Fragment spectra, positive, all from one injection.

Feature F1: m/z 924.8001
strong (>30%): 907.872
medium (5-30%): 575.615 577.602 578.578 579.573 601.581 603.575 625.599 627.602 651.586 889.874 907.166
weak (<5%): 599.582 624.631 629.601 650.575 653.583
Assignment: Composition C59H106NO6+; not identified further. This scan alone may not settle the call. Much of the strong signal is not assigned to this ion. Elutes at 27.5 min.

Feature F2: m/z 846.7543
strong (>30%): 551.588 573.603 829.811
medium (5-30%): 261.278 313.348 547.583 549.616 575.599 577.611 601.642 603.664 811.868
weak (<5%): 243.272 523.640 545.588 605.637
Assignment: Composition C53H100NO6+; not identified further. This scan alone may not settle the call. Elutes at 27.5 min.

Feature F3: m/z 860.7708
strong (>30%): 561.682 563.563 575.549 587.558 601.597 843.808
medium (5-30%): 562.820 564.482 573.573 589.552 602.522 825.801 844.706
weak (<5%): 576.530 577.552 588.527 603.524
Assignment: Ion formula probably C54H102NO6+. Elutes at 27.5 min.

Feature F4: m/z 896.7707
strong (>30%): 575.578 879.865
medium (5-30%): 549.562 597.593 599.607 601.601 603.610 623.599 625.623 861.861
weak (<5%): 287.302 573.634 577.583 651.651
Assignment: Ion formula probably C57H102NO6+. This scan alone may not settle the call. Elutes at 27.1 min.

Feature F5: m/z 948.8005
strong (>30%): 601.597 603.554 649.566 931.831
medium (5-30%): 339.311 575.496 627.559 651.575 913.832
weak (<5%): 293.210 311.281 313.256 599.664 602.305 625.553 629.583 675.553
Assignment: Ion formula probably C61H106NO6+. Elutes at 27.4 min.

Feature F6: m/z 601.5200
strong (>30%): 95.086 [C7H11+] 109.101 [C8H13+] 121.101 [C9H13+] 135.117 [C10H15+] 601.519 [C39H69O4+ (precursor)]
medium (5-30%): 91.054 [C7H7+] 93.070 [C7H9+] 97.101 [C7H13+] 105.070 [C8H9+] 107.086 [C8H11+] 111.117 [C8H15+] 119.086 [C9H11+] 123.117 [C9H15+] 133.102 [C10H13+] 137.133 [C10H17+] 147.117 [C11H15+] 149.133 [C11H17+] 151.149 [C11H19+] 153.128 [C10H17O+] 161.133 [C12H17+] 163.149 [C12H19+] 165.164 [C12H21+] 175.149 [C13H19+] 245.227 [C18H29+] 247.243 [C18H31+] 263.238 [C18H31O+] 265.254 [C18H33O+] 545.494 [C36H65O3+ (loss of C3H4O)]
weak (<5%): 96.089 97.065 [C6H9O+] 111.081 [C7H11O+] 125.096 [C8H13O+] 139.112 [C9H15O+] 177.164 [C13H21+] 189.164 [C14H21+] 264.241
Assignment: Ion formula probably C39H69O4+. Estimated probability 0.85. Elutes at 27.3 min.

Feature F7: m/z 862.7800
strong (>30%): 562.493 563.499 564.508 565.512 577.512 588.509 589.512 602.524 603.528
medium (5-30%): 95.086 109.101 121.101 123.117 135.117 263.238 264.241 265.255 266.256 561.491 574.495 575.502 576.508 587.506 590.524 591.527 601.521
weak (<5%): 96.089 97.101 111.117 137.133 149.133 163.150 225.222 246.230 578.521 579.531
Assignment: Ion formula probably C54H102NO6+. What was isolated is the M+2 isotope of that ion. Elutes at 27.5 min.

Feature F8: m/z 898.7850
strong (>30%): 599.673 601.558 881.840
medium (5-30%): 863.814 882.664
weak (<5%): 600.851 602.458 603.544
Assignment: Ion formula probably C57H104NO6+. Elutes at 27.3 min.

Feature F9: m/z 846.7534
strong (>30%): 547.604 575.614 [C40H79O+] 829.867
medium (5-30%): 549.542 573.693 601.640 603.630
weak (<5%): 548.432 576.423 811.861
Assignment: Composition C53H100NO6+; not identified further. Likely class: Glycerolipids. This scan alone may not settle the call. Estimated probability 0.98. Elutes at 27.2 min.

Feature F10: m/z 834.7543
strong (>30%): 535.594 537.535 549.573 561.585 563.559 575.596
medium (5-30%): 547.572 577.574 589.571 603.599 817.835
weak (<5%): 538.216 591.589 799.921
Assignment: Composition C52H100NO6+; not identified further. This scan alone may not settle the call. Elutes at 27.5 min.

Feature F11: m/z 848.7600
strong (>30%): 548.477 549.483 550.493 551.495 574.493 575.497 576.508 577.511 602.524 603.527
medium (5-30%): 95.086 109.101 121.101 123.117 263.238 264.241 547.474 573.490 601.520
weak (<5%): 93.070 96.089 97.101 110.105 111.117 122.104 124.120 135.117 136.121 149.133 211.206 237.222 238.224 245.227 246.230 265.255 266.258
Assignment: Composition C53H100NO6+; not identified further. What was isolated is the M+2 isotope of that ion. Elutes at 27.2 min.

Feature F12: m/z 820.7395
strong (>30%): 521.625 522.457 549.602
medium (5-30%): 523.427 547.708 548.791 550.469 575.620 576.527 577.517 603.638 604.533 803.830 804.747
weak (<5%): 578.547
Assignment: Ion formula probably C51H98NO6+. Elutes at 27.1 min.

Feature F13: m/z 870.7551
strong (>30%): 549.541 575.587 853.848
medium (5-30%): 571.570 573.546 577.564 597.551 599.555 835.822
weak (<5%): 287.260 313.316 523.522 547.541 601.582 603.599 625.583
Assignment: Ion formula probably C55H100NO6+. Elutes at 27.1 min.

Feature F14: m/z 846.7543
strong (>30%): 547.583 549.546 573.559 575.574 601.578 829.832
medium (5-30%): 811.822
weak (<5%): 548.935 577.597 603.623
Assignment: Composition C53H100NO6+; not identified further. This scan alone may not settle the call. Elutes at 27.3 min.

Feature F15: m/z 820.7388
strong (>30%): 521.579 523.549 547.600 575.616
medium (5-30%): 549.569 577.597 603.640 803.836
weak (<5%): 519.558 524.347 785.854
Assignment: Ion formula probably C51H98NO6+. This scan alone may not settle the call. Elutes at 27.3 min.

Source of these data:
Acquired on: LTQ Velos ETD
Method: LC-MS/MS lipidomics, positive mode
Run type: pooled QC
Project: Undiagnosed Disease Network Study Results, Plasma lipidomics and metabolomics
